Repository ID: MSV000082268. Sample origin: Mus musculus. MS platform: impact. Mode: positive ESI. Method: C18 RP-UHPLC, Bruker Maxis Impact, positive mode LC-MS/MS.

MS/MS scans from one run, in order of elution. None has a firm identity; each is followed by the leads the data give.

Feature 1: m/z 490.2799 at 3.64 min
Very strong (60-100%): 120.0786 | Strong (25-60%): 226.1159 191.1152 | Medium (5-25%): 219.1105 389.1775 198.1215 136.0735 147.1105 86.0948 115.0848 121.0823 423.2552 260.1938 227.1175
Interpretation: Low-mass fragments fit 115.0848 C5H11N2O+, 86.0948 C5H12N+.

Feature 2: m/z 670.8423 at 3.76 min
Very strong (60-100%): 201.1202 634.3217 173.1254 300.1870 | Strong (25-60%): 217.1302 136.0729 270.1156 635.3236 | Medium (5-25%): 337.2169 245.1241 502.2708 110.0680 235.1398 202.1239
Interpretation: No confident match or formula.

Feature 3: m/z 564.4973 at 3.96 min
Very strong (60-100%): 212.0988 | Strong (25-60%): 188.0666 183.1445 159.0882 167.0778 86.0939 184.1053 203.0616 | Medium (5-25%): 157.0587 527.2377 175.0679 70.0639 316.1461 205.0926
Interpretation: Low-mass fragments fit 70.0639 C4H8N+. Possible markers: 70.0639 (proline immonium).

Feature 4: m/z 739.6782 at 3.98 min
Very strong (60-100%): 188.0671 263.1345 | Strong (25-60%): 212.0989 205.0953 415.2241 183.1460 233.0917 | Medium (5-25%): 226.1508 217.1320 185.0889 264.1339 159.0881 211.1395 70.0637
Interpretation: Low-mass fragments fit 70.0637 C4H8N+. Possible markers: 70.0637 (proline immonium).

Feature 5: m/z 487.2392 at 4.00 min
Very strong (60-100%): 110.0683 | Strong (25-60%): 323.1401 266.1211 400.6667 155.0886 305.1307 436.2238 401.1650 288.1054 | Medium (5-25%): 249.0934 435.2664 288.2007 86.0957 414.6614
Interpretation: Low-mass fragments fit 86.0957 C5H12N+. Possible markers: 86.0957 (leucine or isoleucine immonium).

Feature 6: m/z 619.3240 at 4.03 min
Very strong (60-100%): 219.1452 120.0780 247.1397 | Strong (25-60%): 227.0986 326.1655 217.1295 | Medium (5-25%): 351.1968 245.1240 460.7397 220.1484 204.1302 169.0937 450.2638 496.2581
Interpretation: Tentative composition C33H43N6O6+.
Fragment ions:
  217.1295: C8H17N4O3+
  219.1452: C8H19N4O3+
  227.0986: C5H15N4O6+
  245.1240: C9H17N4O4+
  247.1397: C9H19N4O4+
  326.1655: C22H20N3+

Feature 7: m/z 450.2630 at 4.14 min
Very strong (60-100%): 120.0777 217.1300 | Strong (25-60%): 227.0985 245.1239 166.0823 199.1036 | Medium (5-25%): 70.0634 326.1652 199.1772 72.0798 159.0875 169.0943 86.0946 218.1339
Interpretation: Low-mass fragments fit 86.0946 C5H12N+, 72.0798 C4H10N+, 70.0634 C4H8N+. Possible markers: 70.0634 (proline immonium).

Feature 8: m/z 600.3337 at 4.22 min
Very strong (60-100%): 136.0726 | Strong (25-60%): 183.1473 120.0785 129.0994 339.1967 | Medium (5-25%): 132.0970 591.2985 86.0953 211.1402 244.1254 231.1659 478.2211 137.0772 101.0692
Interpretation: Low-mass fragments fit 101.0692 C4H9N2O+, 86.0953 C5H12N+. Possible markers: 86.0953 (leucine or isoleucine immonium).

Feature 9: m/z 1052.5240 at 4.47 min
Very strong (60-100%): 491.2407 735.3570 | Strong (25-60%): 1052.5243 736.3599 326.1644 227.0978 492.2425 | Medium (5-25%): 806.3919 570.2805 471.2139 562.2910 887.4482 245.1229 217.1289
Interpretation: Tentative composition C52H87KNO14S2+. Another ion of the same compound would help confirm this.

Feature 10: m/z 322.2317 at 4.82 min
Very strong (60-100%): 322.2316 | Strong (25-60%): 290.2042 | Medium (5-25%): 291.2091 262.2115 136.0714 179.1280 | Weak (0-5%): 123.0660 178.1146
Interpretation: Mass differences fit CH4O to 290.2042, C2H4O2 to 262.2115.

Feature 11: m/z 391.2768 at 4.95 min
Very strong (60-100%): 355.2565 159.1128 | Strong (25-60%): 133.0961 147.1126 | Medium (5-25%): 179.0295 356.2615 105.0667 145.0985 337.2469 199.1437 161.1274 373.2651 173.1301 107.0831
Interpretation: Mass differences fit H2O to 373.2651, 2 H2O to 355.2565. Candidate ion formulas, none certain: C19H39N2O6+ 0.14.

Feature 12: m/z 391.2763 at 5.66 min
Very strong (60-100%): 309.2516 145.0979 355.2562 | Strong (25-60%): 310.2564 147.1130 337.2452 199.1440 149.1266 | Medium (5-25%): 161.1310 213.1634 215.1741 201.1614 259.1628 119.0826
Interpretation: Mass differences fit 2 H2O to 355.2562, 3 H2O to 337.2452. Low-mass fragments fit 149.1266 C6H17N2O2+.

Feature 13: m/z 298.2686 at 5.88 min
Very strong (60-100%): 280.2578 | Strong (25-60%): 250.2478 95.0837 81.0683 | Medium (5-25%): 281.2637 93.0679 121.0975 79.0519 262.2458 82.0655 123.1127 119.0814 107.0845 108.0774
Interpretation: Mass differences fit H2O to 280.2578, 2 H2O to 262.2458. Low-mass fragments fit 82.0655 C5H8N+.

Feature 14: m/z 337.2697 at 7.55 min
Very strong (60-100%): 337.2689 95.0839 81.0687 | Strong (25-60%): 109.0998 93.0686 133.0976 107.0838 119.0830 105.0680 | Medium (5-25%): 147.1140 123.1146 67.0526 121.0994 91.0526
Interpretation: Tentatively the lipid MG 18:2 (C21H38O4, [M+H-H2O]+).
Fragment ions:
  67.0526: C5H7+
  81.0687: C6H9+
  91.0526: C7H7+
  93.0686: C7H9+
  95.0839: C7H11+
  105.0680: C8H9+
  107.0838: C8H11+
  109.0998: C8H13+
  121.0994: C9H13+
  337.2689: precursor

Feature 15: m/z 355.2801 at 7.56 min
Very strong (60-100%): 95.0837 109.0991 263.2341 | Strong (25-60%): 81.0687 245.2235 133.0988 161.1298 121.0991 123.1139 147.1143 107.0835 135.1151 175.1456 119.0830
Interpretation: C21H39O4+; most likely C21H38O4 as [M+H]+. No structure assigned.
Fragment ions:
  81.0687: C6H9+
  95.0837: C7H11+
  107.0835: C8H11+
  109.0991: C8H13+
  121.0991: C9H13+
  135.1151: C10H15+
  175.1456: C13H19+
  245.2235: C18H29+
  263.2341: C18H31O+ (loss of C3H8O3)

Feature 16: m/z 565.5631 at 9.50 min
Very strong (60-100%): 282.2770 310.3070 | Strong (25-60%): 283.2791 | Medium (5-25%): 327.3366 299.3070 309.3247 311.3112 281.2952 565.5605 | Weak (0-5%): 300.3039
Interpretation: Likely N-[2-(hexadecanoylamino)ethyl]octadecanamide, CCCCCCCCCCCCCCCCCC(=O)NCCNC(=O)CCCCCCCCCCCCCCC or a close isomer (C36H72N2O2, [M+H]+). Likely class: Fatty Acyls.
Chance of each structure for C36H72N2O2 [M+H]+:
  N-[2-(hexadecanoylamino)ethyl]octadecanamide, CCCCCCCCCCCCCCCCCC(=O)NCCNC(=O)CCCCCCCCCCCCCCC, p=73%
  none of these, p=27%
Fragment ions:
  281.2952: C18H37N2+
  282.2770: C18H36NO+
  299.3070: C18H39N2O+
  309.3247: C20H41N2+
  310.3070: C20H40NO+
  327.3366: C20H43N2O+
  565.5605: precursor

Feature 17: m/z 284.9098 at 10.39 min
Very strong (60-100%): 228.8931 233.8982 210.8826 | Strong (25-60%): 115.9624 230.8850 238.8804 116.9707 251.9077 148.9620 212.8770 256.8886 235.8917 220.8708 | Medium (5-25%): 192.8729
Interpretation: Reads as inorganic or metal-containing ion.

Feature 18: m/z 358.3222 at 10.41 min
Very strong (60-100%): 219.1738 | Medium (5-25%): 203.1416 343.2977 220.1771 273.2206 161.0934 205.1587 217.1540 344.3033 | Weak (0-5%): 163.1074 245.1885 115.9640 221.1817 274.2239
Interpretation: Candidate ion formulas, none certain: C23H40N3+ 0.44.

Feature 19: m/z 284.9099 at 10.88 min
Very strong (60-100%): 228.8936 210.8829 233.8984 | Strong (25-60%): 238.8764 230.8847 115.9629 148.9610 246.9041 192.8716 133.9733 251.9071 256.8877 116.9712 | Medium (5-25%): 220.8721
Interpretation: Reads as inorganic or metal-containing ion.

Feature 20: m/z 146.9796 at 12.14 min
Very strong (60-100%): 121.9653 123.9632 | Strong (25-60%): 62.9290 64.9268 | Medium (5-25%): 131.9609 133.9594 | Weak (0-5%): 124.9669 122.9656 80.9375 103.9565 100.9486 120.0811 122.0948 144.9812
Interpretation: Reads as inorganic or metal-containing ion.

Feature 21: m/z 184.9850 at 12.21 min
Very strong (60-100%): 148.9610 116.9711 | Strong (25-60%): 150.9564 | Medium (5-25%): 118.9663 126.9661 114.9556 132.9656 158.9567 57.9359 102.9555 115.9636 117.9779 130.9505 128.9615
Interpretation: Reads as inorganic or metal-containing ion.

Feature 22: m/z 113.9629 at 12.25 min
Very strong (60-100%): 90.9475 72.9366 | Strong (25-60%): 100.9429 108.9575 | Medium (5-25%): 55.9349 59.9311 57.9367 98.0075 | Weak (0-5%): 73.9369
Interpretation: Reads as inorganic or metal-containing ion.

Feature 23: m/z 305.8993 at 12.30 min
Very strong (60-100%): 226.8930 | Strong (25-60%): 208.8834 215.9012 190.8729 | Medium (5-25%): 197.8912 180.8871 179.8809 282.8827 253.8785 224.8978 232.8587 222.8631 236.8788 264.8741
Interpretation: Reads as inorganic or metal-containing ion.

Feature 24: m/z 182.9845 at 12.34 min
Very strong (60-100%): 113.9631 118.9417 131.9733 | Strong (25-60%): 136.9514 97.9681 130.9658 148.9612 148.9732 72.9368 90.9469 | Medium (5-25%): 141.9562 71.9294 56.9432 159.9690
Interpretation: Reads as inorganic or metal-containing ion.

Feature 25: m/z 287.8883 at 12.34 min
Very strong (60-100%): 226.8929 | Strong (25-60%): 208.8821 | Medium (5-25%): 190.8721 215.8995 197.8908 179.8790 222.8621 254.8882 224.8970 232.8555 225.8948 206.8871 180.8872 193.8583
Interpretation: Reads as inorganic or metal-containing ion.
